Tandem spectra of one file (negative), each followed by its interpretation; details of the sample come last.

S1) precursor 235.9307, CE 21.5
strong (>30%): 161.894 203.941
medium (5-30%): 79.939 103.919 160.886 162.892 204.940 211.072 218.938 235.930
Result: Likely inorganic or metal-containing ion. The spectrum may be mixed. RT 2212 s.

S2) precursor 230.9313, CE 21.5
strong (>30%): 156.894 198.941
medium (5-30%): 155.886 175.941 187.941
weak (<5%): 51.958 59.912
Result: Likely inorganic or metal-containing ion. RT 2212 s.

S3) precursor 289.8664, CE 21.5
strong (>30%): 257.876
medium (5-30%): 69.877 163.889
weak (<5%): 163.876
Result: Likely inorganic or metal-containing ion. RT 2212 s.

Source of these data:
Source: Solanum lycopersicum
Instrument: Thermo Q Exactive Plus Orbitrap
Preparation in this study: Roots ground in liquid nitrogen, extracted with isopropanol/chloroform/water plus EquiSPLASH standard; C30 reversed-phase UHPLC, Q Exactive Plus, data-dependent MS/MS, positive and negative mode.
Sample: treatment: hypoxia (48 h waterlogging); material: roots; method: C30 reversed phase, negative mode; strain: Moneymaker; extract: isopropanol/chloroform/methanol lipid extraction
Project: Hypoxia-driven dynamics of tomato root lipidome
